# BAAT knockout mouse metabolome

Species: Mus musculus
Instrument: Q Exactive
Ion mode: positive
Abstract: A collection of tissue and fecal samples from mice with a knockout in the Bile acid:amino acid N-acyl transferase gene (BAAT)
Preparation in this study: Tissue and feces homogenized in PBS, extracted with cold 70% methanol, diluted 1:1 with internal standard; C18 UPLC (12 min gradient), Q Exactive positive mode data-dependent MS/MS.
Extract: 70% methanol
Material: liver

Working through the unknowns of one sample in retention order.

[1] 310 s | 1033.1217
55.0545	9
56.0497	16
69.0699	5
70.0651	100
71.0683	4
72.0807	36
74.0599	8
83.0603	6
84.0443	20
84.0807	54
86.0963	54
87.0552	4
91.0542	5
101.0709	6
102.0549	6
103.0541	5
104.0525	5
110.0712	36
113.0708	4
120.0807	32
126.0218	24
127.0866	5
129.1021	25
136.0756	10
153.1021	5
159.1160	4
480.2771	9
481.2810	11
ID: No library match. No confident formula. Small ions: 136.0756 C8H10NO+, 110.0712 C5H8N3+, 102.0549 C4H8NO2+, 101.0709 C4H9N2O+, 86.0963 C5H12N+, 84.0807 C5H10N+, 84.0443 C4H6NO+, 83.0603 C4H7N2+, 74.0599 C3H8NO+, 72.0807 C4H10N+, 70.0651 C4H8N+, 69.0699 C5H9+, 56.0497 C3H6N+, 55.0545 C4H7+. Possible markers: 110.0712 (histidine immonium), 86.0963 (leucine or isoleucine immonium), 84.0807 (lysine or pipecolate immonium).

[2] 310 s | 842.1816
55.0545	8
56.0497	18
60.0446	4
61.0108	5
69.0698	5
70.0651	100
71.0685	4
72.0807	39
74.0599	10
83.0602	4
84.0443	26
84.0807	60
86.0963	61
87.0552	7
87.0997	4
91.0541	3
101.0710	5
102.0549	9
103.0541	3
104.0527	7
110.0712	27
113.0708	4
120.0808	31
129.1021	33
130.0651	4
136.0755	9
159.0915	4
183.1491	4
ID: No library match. No confident formula. Small ions: 136.0755 C8H10NO+, 110.0712 C5H8N3+, 102.0549 C4H8NO2+, 101.0710 C4H9N2O+, 87.0552 C3H7N2O+, 86.0963 C5H12N+, 84.0807 C5H10N+, 84.0443 C4H6NO+, 74.0599 C3H8NO+, 72.0807 C4H10N+, 70.0651 C4H8N+, 69.0698 C5H9+, 56.0497 C3H6N+, 55.0545 C4H7+. Possible markers: 110.0712 (histidine immonium), 86.0963 (leucine or isoleucine immonium), 84.0807 (lysine or pipecolate immonium).

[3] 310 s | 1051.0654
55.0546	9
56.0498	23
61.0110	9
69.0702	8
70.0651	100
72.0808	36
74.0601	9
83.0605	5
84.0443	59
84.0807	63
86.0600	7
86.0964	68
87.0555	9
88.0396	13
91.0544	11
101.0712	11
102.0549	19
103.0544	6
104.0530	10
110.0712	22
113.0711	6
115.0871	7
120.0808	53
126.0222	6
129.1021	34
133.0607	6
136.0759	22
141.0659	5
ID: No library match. No confident formula. Small ions: 141.0659 C6H9N2O2+, 136.0759 C8H10NO+, 115.0871 C5H11N2O+, 113.0711 C5H9N2O+, 110.0712 C5H8N3+, 103.0544 C8H7+, 102.0549 C4H8NO2+, 101.0712 C4H9N2O+, 91.0544 C7H7+, 88.0396 C3H6NO2+, 87.0555 C3H7N2O+, 86.0964 C5H12N+, 86.0600 C4H8NO+, 84.0807 C5H10N+, 84.0443 C4H6NO+, 83.0605 C4H7N2+, 74.0601 C3H8NO+, 72.0808 C4H10N+, 70.0651 C4H8N+, 69.0702 C5H9+, 56.0498 C3H6N+, 55.0546 C4H7+. Possible markers: 136.0759 (tyrosine immonium), 110.0712 (histidine immonium), 86.0964 (leucine or isoleucine immonium).

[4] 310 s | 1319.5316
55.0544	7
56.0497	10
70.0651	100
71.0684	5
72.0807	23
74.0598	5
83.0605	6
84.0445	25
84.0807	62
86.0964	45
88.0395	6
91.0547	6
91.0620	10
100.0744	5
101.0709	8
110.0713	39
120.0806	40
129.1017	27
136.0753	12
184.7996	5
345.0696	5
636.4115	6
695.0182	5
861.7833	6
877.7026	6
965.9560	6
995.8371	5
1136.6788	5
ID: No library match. No confident formula. Small ions: 136.0753 C8H10NO+, 110.0713 C5H8N3+, 101.0709 C4H9N2O+, 91.0547 C7H7+, 88.0395 C3H6NO2+, 86.0964 C5H12N+, 84.0807 C5H10N+, 84.0445 C4H6NO+, 83.0605 C4H7N2+, 74.0598 C3H8NO+, 72.0807 C4H10N+, 70.0651 C4H8N+, 56.0497 C3H6N+, 55.0544 C4H7+. Possible markers: 110.0713 (histidine immonium), 86.0964 (leucine or isoleucine immonium), 84.0807 (lysine or pipecolate immonium).

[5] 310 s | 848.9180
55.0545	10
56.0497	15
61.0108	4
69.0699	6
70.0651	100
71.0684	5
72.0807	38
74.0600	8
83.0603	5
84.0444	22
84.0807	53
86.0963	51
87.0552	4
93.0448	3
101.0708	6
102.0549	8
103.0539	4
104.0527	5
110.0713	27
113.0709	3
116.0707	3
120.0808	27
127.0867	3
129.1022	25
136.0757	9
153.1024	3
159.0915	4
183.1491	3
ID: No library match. No confident formula. Small ions: 136.0757 C8H10NO+, 110.0713 C5H8N3+, 102.0549 C4H8NO2+, 101.0708 C4H9N2O+, 86.0963 C5H12N+, 84.0807 C5H10N+, 84.0444 C4H6NO+, 83.0603 C4H7N2+, 74.0600 C3H8NO+, 72.0807 C4H10N+, 70.0651 C4H8N+, 69.0699 C5H9+, 56.0497 C3H6N+, 55.0545 C4H7+. Possible markers: 110.0713 (histidine immonium), 86.0963 (leucine or isoleucine immonium), 84.0807 (lysine or pipecolate immonium).

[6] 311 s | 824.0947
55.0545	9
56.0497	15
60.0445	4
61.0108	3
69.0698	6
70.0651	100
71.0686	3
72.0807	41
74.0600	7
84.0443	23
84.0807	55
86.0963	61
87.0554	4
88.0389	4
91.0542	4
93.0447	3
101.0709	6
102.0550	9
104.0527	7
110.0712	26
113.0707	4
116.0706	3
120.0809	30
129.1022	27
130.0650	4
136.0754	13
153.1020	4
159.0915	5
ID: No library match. No confident formula. Small ions: 159.0915 C10H11N2+, 136.0754 C8H10NO+, 110.0712 C5H8N3+, 102.0550 C4H8NO2+, 101.0709 C4H9N2O+, 86.0963 C5H12N+, 84.0807 C5H10N+, 84.0443 C4H6NO+, 74.0600 C3H8NO+, 72.0807 C4H10N+, 70.0651 C4H8N+, 69.0698 C5H9+, 56.0497 C3H6N+, 55.0545 C4H7+. Possible markers: 110.0712 (histidine immonium), 86.0963 (leucine or isoleucine immonium), 84.0807 (lysine or pipecolate immonium).

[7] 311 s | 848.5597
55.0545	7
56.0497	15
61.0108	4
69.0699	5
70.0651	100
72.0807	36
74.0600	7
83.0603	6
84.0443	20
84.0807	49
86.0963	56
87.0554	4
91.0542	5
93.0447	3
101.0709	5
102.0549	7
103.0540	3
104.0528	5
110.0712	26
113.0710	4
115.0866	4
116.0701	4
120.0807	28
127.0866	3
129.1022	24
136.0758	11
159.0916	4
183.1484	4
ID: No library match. No confident formula. Small ions: 136.0758 C8H10NO+, 110.0712 C5H8N3+, 102.0549 C4H8NO2+, 101.0709 C4H9N2O+, 86.0963 C5H12N+, 84.0807 C5H10N+, 84.0443 C4H6NO+, 83.0603 C4H7N2+, 74.0600 C3H8NO+, 72.0807 C4H10N+, 70.0651 C4H8N+, 56.0497 C3H6N+, 55.0545 C4H7+. Possible markers: 110.0712 (histidine immonium), 86.0963 (leucine or isoleucine immonium), 84.0807 (lysine or pipecolate immonium).

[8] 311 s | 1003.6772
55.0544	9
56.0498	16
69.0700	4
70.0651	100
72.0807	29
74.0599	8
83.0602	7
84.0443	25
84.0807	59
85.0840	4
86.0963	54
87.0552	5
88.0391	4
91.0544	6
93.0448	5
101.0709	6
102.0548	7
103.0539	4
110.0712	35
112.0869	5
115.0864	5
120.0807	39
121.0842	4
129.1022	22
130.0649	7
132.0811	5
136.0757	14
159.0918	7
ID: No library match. No confident formula. Small ions: 159.0918 C10H11N2+, 136.0757 C8H10NO+, 132.0811 C9H10N+, 130.0649 C9H8N+, 110.0712 C5H8N3+, 102.0548 C4H8NO2+, 101.0709 C4H9N2O+, 91.0544 C7H7+, 86.0963 C5H12N+, 84.0807 C5H10N+, 84.0443 C4H6NO+, 83.0602 C4H7N2+, 74.0599 C3H8NO+, 72.0807 C4H10N+, 70.0651 C4H8N+, 56.0498 C3H6N+, 55.0544 C4H7+. Possible markers: 110.0712 (histidine immonium), 86.0963 (leucine or isoleucine immonium), 84.0807 (lysine or pipecolate immonium).
